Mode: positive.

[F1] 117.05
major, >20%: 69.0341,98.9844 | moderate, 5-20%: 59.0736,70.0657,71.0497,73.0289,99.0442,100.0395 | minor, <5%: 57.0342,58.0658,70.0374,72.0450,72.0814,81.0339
Low-mass fragments fit 70.0657 C4H8N+. It comes off at 3.0 min.

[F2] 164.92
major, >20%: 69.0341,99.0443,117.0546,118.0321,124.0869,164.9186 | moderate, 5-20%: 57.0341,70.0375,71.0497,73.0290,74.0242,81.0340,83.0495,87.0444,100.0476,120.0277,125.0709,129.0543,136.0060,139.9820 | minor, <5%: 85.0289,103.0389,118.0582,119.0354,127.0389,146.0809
No confident match or formula. It comes off at 3.0 min.

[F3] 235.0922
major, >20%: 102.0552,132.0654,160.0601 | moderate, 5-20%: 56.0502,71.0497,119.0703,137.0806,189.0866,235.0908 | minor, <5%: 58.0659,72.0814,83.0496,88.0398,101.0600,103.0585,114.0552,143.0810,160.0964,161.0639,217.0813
Low-mass fragments fit 132.0654 C5H10NO3+, 119.0703 C5H11O3+, 102.0552 C4H8NO2+, 71.0497 C4H7O+, 56.0502 C3H6N+. It comes off at 3.0 min.

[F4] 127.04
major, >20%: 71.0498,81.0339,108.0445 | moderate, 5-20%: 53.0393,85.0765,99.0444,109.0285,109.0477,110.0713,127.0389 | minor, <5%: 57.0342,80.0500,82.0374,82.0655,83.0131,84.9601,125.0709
Low-mass fragments fit 109.0285 C6H5O2+, 99.0444 C5H7O2+, 81.0339 C5H5O+, 71.0498 C4H7O+, 53.0393 C4H5+. It comes off at 3.1 min.

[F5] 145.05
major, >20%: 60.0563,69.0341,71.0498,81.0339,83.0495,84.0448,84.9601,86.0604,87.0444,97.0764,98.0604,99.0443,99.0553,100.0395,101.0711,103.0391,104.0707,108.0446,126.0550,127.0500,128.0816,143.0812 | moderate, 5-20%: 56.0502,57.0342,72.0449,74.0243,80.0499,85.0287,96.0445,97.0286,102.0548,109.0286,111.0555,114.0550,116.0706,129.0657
Low-mass fragments fit 108.0446 C6H6NO+, 103.0391 C4H7O3+, 100.0395 C4H6NO2+, 99.0553 C4H7N2O+, 99.0443 C5H7O2+, 97.0286 C5H5O2+, 96.0445 C5H6NO+, 87.0444 C4H7O2+, 85.0287 C4H5O2+, 84.0448 C4H6NO+, 83.0495 C5H7O+, 81.0339 C5H5O+, 80.0499 C5H6N+, 74.0243 C2H4NO2+, 72.0449 C3H6NO+, 71.0498 C4H7O+, 69.0341 C4H5O+, 57.0342 C3H5O+. Possible markers: 84.0448 (glutamate or glutamine fragment). It comes off at 3.1 min.

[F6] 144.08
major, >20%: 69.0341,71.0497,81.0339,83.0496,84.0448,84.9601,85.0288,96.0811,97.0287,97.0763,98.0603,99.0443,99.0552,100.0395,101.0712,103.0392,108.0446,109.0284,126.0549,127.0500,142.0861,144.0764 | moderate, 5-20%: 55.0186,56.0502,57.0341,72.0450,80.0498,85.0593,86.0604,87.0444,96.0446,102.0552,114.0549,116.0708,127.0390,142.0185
Low-mass fragments fit 103.0392 C4H7O3+, 99.0443 C5H7O2+, 96.0811 C6H10N+, 87.0444 C4H7O2+, 85.0288 C4H5O2+, 83.0496 C5H7O+, 80.0498 C5H6N+, 71.0497 C4H7O+, 69.0341 C4H5O+, 56.0502 C3H6N+. It comes off at 3.1 min.

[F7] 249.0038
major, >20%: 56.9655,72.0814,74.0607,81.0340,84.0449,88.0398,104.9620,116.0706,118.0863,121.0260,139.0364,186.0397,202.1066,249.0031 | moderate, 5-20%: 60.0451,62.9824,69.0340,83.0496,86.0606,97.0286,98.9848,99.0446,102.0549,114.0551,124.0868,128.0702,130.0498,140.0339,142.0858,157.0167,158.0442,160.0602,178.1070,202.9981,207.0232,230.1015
Low-mass fragments fit 88.0398 C3H6NO2+. It comes off at 3.1 min.

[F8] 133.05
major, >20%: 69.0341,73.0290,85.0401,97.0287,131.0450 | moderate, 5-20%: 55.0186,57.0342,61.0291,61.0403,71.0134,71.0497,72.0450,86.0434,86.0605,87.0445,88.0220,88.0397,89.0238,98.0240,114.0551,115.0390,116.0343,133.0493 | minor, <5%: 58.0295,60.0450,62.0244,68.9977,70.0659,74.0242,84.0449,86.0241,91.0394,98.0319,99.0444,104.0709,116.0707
Low-mass fragments fit 115.0390 C5H7O3+, 88.0397 C3H6NO2+, 87.0445 C4H7O2+, 85.0401 C3H5N2O+, 73.0290 C3H5O2+, 72.0450 C3H6NO+, 71.0497 C4H7O+, 71.0134 C3H3O2+, 69.0341 C4H5O+, 61.0291 C2H5O2+, 57.0342 C3H5O+, 55.0186 C3H3O+. It comes off at 3.1 min.

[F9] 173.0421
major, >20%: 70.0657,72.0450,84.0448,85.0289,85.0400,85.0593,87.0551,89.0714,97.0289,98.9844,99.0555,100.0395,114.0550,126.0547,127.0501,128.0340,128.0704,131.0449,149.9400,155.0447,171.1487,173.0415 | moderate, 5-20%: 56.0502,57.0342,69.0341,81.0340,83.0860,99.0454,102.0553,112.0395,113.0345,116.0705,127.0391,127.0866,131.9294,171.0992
Low-mass fragments fit 128.0340 C5H6NO3+, 127.0501 C5H7N2O2+, 113.0345 C4H5N2O2+, 100.0395 C4H6NO2+, 99.0555 C4H7N2O+, 57.0342 C3H5O+. It comes off at 3.1 min.

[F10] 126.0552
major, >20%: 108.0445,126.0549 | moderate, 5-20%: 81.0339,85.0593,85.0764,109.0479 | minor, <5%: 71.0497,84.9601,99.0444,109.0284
Low-mass fragments fit 108.0445 C6H6NO+, 81.0339 C5H5O+. It comes off at 3.1 min.

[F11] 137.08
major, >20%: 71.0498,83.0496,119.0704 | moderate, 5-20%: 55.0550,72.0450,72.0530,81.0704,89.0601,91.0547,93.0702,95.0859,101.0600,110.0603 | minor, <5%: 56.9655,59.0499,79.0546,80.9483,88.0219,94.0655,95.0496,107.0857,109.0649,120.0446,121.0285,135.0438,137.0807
Low-mass fragments fit 119.0704 C5H11O3+, 89.0601 C4H9O2+, 72.0450 C3H6NO+, 71.0498 C4H7O+. It comes off at 3.1 min.

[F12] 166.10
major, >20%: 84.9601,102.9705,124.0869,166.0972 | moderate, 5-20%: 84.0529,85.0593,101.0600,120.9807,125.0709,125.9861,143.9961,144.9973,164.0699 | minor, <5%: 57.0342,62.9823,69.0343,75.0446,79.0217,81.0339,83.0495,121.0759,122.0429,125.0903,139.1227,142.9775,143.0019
Low-mass fragments fit 101.0600 C5H9O2+. It comes off at 3.1 min.

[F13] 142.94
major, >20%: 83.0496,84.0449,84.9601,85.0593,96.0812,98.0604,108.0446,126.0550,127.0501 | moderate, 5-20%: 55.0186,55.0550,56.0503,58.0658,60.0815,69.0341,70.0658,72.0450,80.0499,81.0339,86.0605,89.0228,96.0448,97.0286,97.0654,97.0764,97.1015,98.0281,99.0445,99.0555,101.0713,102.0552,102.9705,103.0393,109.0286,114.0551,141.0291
Unknown. It comes off at 3.2 min.

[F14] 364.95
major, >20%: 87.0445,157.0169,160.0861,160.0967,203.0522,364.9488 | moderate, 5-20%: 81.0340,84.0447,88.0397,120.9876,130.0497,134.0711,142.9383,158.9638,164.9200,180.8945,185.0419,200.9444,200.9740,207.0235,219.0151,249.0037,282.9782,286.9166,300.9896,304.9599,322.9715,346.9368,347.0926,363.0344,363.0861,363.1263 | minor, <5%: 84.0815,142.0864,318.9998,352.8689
Low-mass fragments fit 142.0864 C7H12NO2+, 134.0711 C7H8N3+, 130.0497 C5H8NO3+, 88.0397 C3H6NO2+, 87.0445 C4H7O2+, 84.0815 C5H10N+, 84.0447 C4H6NO+, 81.0340 C5H5O+. It comes off at 3.2 min.

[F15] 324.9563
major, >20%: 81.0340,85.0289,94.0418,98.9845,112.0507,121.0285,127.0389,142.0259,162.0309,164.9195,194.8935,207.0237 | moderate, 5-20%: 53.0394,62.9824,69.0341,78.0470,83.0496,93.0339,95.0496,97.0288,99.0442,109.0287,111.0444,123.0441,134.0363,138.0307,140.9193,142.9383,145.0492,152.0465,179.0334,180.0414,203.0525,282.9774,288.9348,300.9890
Low-mass fragments fit 123.0441 C7H7O2+, 112.0507 C4H6N3O+, 111.0444 C6H7O2+, 109.0287 C6H5O2+, 99.0442 C5H7O2+, 97.0288 C5H5O2+, 95.0496 C6H7O+, 93.0339 C6H5O+, 85.0289 C4H5O2+, 83.0496 C5H7O+, 81.0340 C5H5O+, 69.0341 C4H5O+, 53.0394 C4H5+. It comes off at 3.2 min.

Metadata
Source: Nostoc punctiforme
Acquired on: Q Exactive
Preparation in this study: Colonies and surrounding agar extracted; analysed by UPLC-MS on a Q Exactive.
Strain: ATCC 29133 (PCC 73102)
Extract: colony and surrounding agar
Medium: BG110 agar (no nitrogen)
Genotype: wild type
Project: Nostoc punctiforme ATCC 29133
Repository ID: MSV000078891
